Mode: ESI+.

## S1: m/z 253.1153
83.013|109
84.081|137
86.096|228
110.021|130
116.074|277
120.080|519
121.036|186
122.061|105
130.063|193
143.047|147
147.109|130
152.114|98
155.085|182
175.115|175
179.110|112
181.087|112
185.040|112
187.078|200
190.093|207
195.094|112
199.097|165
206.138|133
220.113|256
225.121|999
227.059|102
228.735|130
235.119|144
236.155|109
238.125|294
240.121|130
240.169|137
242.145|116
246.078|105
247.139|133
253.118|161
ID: Best ion formula, uncertain: C12H17N2O4+. This scan alone may not settle the call. It comes off at 2.4 min.

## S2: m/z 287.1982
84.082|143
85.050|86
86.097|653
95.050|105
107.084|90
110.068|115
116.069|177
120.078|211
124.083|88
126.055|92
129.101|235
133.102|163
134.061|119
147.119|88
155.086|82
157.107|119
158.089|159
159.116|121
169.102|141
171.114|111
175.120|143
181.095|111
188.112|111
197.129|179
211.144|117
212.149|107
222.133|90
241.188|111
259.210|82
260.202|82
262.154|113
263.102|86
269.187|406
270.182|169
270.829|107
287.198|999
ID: Ranked ion formulas (unconfirmed): C14H27N2O4+ 0.11. Precursor loses H2O to 269.187. Fragments with one fitting formula: 86.097 C5H12N+, 84.082 C5H10N+. Often a marker: 86.097 (leucine or isoleucine immonium), 84.082 (lysine or pipecolate immonium); isomers are possible. It comes off at 2.5 min.

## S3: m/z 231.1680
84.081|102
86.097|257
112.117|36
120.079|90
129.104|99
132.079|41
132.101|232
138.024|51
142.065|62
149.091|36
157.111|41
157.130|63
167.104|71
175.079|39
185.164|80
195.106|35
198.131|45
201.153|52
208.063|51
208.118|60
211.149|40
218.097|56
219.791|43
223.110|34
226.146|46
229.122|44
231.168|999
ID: C11H23N2O3+; most likely C11H22N2O3 as [M+H]+. No structure assigned. It comes off at 2.5 min.

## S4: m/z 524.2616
86.096|145 <C5H12N+>
116.071|149 <C5H10NO2+>
120.080|182 <C8H10N+>
129.102|101 <C6H13N2O+>
136.079|100
159.093|89 <C10H11N2+>
172.075|84 <C11H10NO+>
175.117|86 <C6H15N4O2+>
182.117|87 <C10H16NO2+>
183.150|126 <C10H19N2O+>
186.089|91
197.128|91
208.094|250
215.137|145
228.104|86 <C6H15N5NaO3+>
244.118|245
255.143|101
263.138|149
297.157|91
314.174|168
322.155|130
326.149|108
346.187|89
381.211|138
392.180|96
409.207|171
411.266|112
450.197|101 <C18H29N5NaO7+ (loss of C4H10O)>
504.235|89
506.255|198 <C22H37N5NaO7+ (loss of H2O)>
521.225|131
521.278|257
522.195|189
522.308|177
522.731|182
524.263|999 <C22H39N5NaO8+ precursor>
ID: Best ion formula, uncertain: C22H39N5NaO8+. This ion alone may not settle the call. (p = 0.67). It comes off at 2.5 min.

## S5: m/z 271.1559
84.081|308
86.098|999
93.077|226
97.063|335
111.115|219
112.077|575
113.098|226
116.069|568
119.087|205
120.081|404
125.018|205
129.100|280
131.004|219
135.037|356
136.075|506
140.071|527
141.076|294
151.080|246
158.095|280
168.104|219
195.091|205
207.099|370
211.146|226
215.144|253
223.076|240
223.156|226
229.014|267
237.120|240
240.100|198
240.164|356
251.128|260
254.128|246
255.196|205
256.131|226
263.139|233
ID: Precursor loses NH3 to 254.128. Fragments with one fitting formula: 111.115 C8H15+, 86.098 C5H12N+, 84.081 C5H10N+. Often a marker: 86.098 (leucine or isoleucine immonium), 84.081 (lysine or pipecolate immonium); isomers are possible. It comes off at 2.6 min.

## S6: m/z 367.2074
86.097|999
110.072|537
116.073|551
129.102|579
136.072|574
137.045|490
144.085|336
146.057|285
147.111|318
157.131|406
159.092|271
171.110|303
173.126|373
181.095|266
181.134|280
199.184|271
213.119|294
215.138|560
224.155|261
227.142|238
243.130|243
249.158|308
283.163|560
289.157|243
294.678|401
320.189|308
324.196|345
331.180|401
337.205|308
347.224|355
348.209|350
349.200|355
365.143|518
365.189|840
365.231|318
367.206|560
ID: Fragments with one fitting formula: 147.111 C6H15N2O2+, 86.097 C5H12N+. Often a marker: 86.097 (leucine or isoleucine immonium); isomers are possible. It comes off at 2.7 min.

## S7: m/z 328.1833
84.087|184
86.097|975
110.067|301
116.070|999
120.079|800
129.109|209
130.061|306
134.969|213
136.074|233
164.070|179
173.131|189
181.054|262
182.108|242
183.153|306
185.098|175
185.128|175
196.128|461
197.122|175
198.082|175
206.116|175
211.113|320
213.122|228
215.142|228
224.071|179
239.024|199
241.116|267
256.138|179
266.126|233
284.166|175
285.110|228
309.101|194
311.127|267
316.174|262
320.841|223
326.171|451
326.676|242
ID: Fragments with one fitting formula: 116.070 C5H10NO2+, 86.097 C5H12N+. Often a marker: 86.097 (leucine or isoleucine immonium); isomers are possible. It comes off at 2.7 min.

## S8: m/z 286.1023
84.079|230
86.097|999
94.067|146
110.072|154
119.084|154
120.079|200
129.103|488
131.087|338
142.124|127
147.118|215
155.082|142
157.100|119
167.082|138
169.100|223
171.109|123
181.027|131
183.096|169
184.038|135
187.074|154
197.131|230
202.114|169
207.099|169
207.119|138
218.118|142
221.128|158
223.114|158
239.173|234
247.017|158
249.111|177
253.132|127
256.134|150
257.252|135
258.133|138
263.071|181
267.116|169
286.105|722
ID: Best ion formula, uncertain: C14H17NNaO4+. This ion alone may not settle the call. It comes off at 2.7 min.

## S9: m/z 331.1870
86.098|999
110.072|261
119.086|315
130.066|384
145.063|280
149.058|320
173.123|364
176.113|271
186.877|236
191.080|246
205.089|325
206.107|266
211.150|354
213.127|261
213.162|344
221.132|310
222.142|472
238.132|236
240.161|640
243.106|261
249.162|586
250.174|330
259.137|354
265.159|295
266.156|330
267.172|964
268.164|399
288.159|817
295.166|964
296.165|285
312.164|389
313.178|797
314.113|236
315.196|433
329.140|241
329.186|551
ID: Precursor loses H2O to 313.178, 2 H2O to 295.166, CH2O2 + H2O to 267.172. It comes off at 2.8 min.

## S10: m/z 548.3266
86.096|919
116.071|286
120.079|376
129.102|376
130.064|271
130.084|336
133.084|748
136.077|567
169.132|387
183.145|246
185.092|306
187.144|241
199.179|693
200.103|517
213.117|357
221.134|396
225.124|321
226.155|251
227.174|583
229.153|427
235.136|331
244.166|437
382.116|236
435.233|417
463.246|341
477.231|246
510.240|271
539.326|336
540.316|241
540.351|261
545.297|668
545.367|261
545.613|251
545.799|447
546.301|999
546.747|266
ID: Fragments with one fitting formula: 116.071 C5H10NO2+, 86.096 C5H12N+. Often a marker: 86.096 (leucine or isoleucine immonium); isomers are possible. It comes off at 2.8 min.

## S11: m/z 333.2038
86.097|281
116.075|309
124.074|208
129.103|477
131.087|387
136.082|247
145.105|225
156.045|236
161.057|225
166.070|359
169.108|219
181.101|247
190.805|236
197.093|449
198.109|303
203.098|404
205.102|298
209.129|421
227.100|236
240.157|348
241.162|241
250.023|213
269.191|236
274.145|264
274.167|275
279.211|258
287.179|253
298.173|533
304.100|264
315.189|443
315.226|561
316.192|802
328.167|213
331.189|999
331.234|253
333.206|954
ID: Precursor loses CH2O2 + H2O to 269.191. Fragments with one fitting formula: 86.097 C5H12N+. Often a marker: 86.097 (leucine or isoleucine immonium); isomers are possible. It comes off at 2.9 min.

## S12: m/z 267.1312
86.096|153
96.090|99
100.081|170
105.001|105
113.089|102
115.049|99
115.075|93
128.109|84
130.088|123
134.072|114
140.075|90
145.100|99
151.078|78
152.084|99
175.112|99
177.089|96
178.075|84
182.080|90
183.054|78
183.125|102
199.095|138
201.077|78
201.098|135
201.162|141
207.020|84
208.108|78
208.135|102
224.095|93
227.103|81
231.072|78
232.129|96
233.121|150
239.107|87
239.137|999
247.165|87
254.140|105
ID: Precursor loses CO to 239.137. Fragments with one fitting formula: 86.096 C5H12N+. Often a marker: 86.096 (leucine or isoleucine immonium); isomers are possible. It comes off at 2.9 min.

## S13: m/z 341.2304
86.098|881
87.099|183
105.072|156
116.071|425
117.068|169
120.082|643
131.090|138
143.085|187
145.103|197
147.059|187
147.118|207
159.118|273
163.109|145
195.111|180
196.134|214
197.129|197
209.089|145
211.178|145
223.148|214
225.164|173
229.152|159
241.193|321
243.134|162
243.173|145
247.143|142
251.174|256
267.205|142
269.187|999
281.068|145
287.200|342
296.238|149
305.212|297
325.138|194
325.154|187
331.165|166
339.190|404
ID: Precursor loses 2 H2O to 305.212, 3 H2O to 287.200. Fragments with one fitting formula: 116.071 C5H10NO2+. It comes off at 2.9 min.

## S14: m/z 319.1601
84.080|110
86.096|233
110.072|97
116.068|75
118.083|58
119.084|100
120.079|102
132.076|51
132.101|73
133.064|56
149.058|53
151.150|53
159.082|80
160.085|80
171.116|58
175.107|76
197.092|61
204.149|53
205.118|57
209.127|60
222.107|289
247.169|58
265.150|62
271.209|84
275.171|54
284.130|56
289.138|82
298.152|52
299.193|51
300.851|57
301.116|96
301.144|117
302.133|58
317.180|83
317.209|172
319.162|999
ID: Precursor loses NH3 to 302.133, CO2 to 275.171. Fragments with one fitting formula: 86.096 C5H12N+, 84.080 C5H10N+. Often a marker: 86.096 (leucine or isoleucine immonium), 84.080 (lysine or pipecolate immonium); isomers are possible. It comes off at 2.9 min.

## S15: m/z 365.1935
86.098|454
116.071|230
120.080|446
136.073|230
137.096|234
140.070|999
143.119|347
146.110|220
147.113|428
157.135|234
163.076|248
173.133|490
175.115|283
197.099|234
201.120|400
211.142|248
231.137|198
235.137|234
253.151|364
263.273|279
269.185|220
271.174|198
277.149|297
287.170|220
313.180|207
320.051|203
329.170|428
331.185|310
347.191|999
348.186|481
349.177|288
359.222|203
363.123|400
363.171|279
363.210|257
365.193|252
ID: Precursor loses 2 H2O to 329.170. Fragments with one fitting formula: 157.135 C8H17N2O+, 116.071 C5H10NO2+. It comes off at 2.9 min.

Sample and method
Sample origin: Mus musculus
Instrument: maXis
Study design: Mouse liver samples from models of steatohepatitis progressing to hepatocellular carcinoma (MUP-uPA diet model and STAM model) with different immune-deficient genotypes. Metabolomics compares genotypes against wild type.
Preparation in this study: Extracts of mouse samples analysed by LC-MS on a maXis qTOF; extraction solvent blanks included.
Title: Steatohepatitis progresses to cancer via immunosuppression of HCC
